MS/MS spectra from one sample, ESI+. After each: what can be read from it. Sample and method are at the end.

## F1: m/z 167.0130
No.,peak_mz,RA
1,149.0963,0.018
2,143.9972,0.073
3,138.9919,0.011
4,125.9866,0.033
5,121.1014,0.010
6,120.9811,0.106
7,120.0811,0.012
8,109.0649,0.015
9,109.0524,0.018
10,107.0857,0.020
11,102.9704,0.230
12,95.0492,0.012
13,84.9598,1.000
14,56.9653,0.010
Reads as inorganic or metal-containing ion. RT 2.2 min.

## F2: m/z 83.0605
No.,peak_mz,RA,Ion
1,83.0605,1.000,precursor
2,74.0966,0.071,
3,74.0603,0.020,
4,71.0294,0.025,
5,67.0545,0.027,
6,65.8997,0.013,
7,59.0496,0.033,
8,56.0500,0.817,C3H6N+ (HCN lost)
9,55.0547,0.218,
10,53.0027,0.271,
Ion C4H7N2+, likely [M+H]+ of C4H6N2; structure open. RT 2.1 min.
Possible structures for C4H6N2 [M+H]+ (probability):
  Fomepizole, Cc1cn[nH]c1 (0.42)
  4-methylimidazole, Cc1cnc[nH]1 (0.08)
  other (0.50)

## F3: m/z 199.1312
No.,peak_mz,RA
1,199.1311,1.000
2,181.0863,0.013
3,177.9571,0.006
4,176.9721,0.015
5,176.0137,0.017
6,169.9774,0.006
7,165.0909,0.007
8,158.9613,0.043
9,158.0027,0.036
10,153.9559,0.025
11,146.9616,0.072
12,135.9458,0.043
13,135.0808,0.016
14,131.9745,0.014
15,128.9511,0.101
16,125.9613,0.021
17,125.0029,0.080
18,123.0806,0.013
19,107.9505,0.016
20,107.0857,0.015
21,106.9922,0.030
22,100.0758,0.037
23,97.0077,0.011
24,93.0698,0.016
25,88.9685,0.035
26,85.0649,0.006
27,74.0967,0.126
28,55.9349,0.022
Small ions: 123.0806 C8H11O+, 107.0857 C8H11+, 93.0698 C7H9+, 74.0967 C4H12N+. RT 2.2 min.

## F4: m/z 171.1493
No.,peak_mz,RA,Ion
1,171.1494,0.798,precursor
2,155.1067,0.130,
3,153.0912,0.096,
4,150.0143,0.069,
5,149.9406,0.100,
6,148.9772,0.403,
7,148.0187,0.089,
8,130.9668,0.160,
9,125.9612,0.091,
10,125.0965,0.132,C8H13O+ (CH6N2 lost)
11,119.0858,0.093,
12,111.0806,0.165,C7H11O+ (C2H8N2 lost)
13,109.1014,1.000,C8H13+ (CH6N2O lost)
14,107.9504,0.079,
15,107.0857,0.117,C8H11+ (CH8N2O lost)
16,106.9633,0.110,
17,97.0648,0.078,C6H9O+ (C3H10N2 lost)
18,95.0855,0.095,C7H11+ (C2H8N2O lost)
19,93.0700,0.106,C7H9+ (C2H10N2O lost)
20,89.9398,0.070,
21,89.0710,0.604,C3H9N2O+ (C6H10 lost)
22,88.9526,0.486,
23,83.0857,0.199,C6H11+ (C3H8N2O lost)
24,72.0447,0.431,C3H6NO+ (C6H13N lost)
25,71.0494,0.106,C4H7O+ (C5H12N2 lost)
26,67.0546,0.473,C5H7+ (C4H12N2O lost)
27,57.0340,0.070,C3H5O+ (C6H14N2 lost)
28,55.0547,0.099,C4H7+ (C5H12N2O lost)
Ion C9H19N2O+, likely [M+H]+ of C9H18N2O; structure open. RT 2.1 min.
Possible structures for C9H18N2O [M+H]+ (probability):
  3-Cyclohexyl-1,1-dimethylurea, CN(C)C(=O)NC1CCCCC1 (0.13)
  other (0.87)

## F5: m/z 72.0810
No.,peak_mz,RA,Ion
1,72.0810,1.000,precursor
2,57.0578,0.225,
3,56.0581,0.035,
4,56.0500,0.016,
5,55.0547,0.808,C4H7+ (NH3 lost)
6,53.0391,0.018,
The ion is C4H10N+. RT 2.2 min.

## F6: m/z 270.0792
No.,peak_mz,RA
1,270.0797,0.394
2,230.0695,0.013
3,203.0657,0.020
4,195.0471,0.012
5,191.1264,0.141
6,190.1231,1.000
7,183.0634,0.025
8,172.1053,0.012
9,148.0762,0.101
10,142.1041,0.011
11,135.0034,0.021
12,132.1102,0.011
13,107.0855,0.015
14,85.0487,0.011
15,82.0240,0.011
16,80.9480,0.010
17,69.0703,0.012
Precursor loses SO3 to 190.1231. Ranked ion formulas (unconfirmed): C12H16NO4S+ (52% of fragment height). The first would be C12H15NO4S as [M+H]+. If C12H16NO4S+: peaks explained: 190.1231 C12H16NO+, 148.0762 C9H10NO+. RT 2.1 min.

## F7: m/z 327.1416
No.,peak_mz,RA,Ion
1,327.1416,1.000,precursor
2,283.0823,0.006,
3,147.1019,0.007,C7H15O3+ (C7H9NaO4 lost)
4,133.0864,0.006,C6H13O3+ (C8H11NaO4 lost)
5,89.0597,0.006,C4H9O2+
6,80.9481,0.008,
7,59.0496,0.006,C3H7O+
Ion C14H24NaO7+, likely [M+Na]+ of C14H24O7; structure open. Another ion of the same compound would help confirm this. RT 2.2 min.

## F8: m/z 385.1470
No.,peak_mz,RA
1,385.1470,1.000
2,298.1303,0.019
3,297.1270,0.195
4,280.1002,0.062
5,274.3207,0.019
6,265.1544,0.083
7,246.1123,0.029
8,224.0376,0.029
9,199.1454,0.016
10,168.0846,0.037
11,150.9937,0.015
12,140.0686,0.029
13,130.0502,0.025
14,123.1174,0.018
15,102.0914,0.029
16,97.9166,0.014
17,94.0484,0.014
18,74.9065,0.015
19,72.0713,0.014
Small ions: 130.0502 C5H8NO3+, 123.1174 C9H15+, 102.0914 C5H12NO+. RT 2.2 min.

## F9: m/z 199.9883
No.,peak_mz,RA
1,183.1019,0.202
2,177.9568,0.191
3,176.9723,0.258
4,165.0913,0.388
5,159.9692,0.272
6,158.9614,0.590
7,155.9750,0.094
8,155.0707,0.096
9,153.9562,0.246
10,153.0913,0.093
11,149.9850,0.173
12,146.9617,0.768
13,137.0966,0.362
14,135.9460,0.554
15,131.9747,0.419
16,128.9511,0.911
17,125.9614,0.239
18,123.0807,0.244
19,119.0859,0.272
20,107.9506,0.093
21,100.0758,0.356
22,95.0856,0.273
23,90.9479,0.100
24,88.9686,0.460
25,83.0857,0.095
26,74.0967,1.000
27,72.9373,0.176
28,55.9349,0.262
Reads as inorganic or metal-containing ion. RT 2.1 min.

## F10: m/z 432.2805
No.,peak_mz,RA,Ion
1,416.2577,0.025,
2,415.2540,0.094,C18H39O10+ (NH3 lost)
3,371.2278,0.013,
4,327.2018,0.011,
5,283.1752,0.015,
6,221.1386,0.021,
7,178.1158,0.015,
8,177.1125,0.141,C8H17O4+ (*CCOCCOCCOCCO)
9,134.0897,0.041,
10,133.0863,0.591,C6H13O3+ (*CCOCCOCCO)
11,131.0708,0.020,
12,107.0704,0.020,
13,90.0631,0.047,
14,89.0598,1.000,C4H9O2+ (*CCOCCO)
15,87.0442,0.060,C4H7O2+
16,73.0651,0.014,
Likely Nonaethylene glycol, OCCOCCOCCOCCOCCOCCOCCOCCOCCO (C18H38O10, [M+NH4]+). RT 2.1 min.
Possible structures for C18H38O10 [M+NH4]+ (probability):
  Nonaethylene glycol, OCCOCCOCCOCCOCCOCCOCCOCCOCCO (0.88)
  other (0.12)

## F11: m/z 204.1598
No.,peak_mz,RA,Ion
1,189.0789,0.081,
2,188.0713,0.537,
3,187.0973,0.101,
4,163.0025,0.070,
5,159.1211,0.097,
6,158.1176,1.000,C8H16NO2+ (C2H6O lost)
7,158.0601,0.069,
8,151.0757,0.074,
9,146.0604,0.527,
10,145.0500,0.070,
11,138.0554,0.200,
12,137.0966,0.088,C9H13O+ (CH9NO2 lost)
13,137.0602,0.068,
14,130.0502,0.098,
15,127.0757,0.200,C7H11O2+ (C3H11NO lost)
16,126.0553,0.270,
17,123.1170,0.085,C9H15+ (CH7NO3 lost)
18,123.0807,0.225,C8H11O+ (C2H11NO2 lost)
19,123.0444,0.164,
20,109.0650,0.090,C7H9O+ (C3H13NO2 lost)
21,102.0552,0.068,
22,86.0966,0.788,
23,85.0649,0.156,C5H9O+ (C5H13NO2 lost)
24,85.0285,0.252,C4H5O2+ (C6H17NO lost)
25,84.9598,0.083,
26,84.0445,0.106,
27,81.0700,0.069,C6H9+ (C4H13NO3 lost)
28,60.0449,0.069,
Ion formula probably C10H22NO3+. This spectrum alone may not be enough to confirm it. RT 2.1 min.

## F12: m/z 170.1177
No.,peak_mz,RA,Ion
1,170.1177,0.583,precursor
2,153.0912,0.421,C9H13O2+ (NH3 lost)
3,148.9773,0.189,
4,148.0189,0.199,
5,146.9617,0.287,
6,142.1230,0.266,C8H16NO+ (CO lost)
7,135.0808,0.430,C9H11O+ (H2O + NH3 lost)
8,130.0084,0.125,
9,128.9511,0.347,
10,125.0965,0.899,C8H13O+ (CH3NO lost)
11,124.1123,0.320,C8H14N+ (CH2O2 lost)
12,111.0806,0.310,C7H11O+ (C2H5NO lost)
13,109.1015,0.153,C8H13+ (CH3NO2 lost)
14,107.0857,0.818,C8H11+ (CH5NO2 lost)
15,106.9634,0.208,
16,97.1013,0.606,C7H13+ (C2H3NO2 lost)
17,97.0649,0.154,C6H9O+ (C3H7NO lost)
18,93.0700,0.343,C7H9+ (C2H7NO2 lost)
19,89.0710,1.000,
20,88.9526,0.880,
21,83.0857,0.638,C6H11+ (C3H5NO2 lost)
22,81.0701,0.140,C6H9+ (C3H7NO2 lost)
23,79.0544,0.331,C6H7+ (C3H9NO2 lost)
24,72.0447,0.721,C3H6NO+ (C6H10O lost)
25,69.0702,0.149,C5H9+ (C4H7NO2 lost)
26,67.0546,0.253,C5H7+ (C4H9NO2 lost)
27,57.0340,0.141,C3H5O+ (C6H11NO lost)
28,55.0547,0.330,C4H7+ (C5H9NO2 lost)
The ion is C9H16NO2+. RT 2.1 min.

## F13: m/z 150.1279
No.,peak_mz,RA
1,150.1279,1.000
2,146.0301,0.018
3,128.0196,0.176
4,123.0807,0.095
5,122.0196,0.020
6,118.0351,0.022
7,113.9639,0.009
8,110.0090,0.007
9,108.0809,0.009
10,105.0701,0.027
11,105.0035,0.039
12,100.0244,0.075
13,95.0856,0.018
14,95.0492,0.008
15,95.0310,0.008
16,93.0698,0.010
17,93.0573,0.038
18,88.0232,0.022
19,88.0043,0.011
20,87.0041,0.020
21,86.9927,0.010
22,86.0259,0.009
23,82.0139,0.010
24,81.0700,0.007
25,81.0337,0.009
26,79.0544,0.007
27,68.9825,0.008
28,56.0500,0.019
Ion formula probably C10H16N+. RT 2.1 min.

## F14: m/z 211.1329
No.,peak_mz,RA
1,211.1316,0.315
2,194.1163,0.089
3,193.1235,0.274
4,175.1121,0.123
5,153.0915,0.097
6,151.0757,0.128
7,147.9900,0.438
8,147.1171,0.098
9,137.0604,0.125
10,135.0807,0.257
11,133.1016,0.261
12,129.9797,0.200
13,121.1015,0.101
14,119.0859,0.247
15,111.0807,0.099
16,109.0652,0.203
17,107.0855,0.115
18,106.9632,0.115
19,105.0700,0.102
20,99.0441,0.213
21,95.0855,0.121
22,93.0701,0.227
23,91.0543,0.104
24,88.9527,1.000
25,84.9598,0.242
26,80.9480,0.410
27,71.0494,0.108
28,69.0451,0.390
The ion is C12H19O3+. RT 2.2 min.

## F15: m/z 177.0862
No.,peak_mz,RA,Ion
1,160.0757,0.163,
2,149.0961,0.029,
3,149.0235,0.033,
4,149.0122,0.032,
5,146.9617,0.017,
6,136.0761,0.016,
7,135.9461,0.021,
8,135.0806,0.066,
9,133.0651,0.015,
10,131.0818,0.029,
11,128.9510,0.060,
12,119.0495,0.436,
13,115.0755,0.140,
14,107.9511,0.013,
15,107.0856,0.022,
16,103.0586,0.017,
17,102.0551,0.836,C4H8NO2+ (C2H5NO2 lost)
18,96.0888,0.019,
19,95.0855,0.031,
20,91.0542,0.140,
21,88.0475,0.033,
22,88.0216,0.202,
23,87.0442,1.000,C4H7O2+ (C2H6N2O2 lost)
24,73.0651,0.015,
25,71.0494,0.017,
26,58.0656,0.137,C3H8N+ (C3H5NO4 lost)
27,56.0500,0.203,C3H6N+ (C3H7NO4 lost)
28,55.9348,0.018,
Tentatively Ethylenediaminediacetic acid, O=C(O)CNCCNCC(=O)O (C6H12N2O4, [M+H]+). RT 2.1 min.
Possible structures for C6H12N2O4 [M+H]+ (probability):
  Ethylenediaminediacetic acid, O=C(O)CNCCNCC(=O)O (0.52)
  other (0.48)

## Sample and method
Sample origin: Mus musculus
Acquired on: Q Exactive
Study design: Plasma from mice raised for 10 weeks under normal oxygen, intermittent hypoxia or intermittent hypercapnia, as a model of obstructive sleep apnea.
Time: 10 weeks
Material: blood plasma
Project: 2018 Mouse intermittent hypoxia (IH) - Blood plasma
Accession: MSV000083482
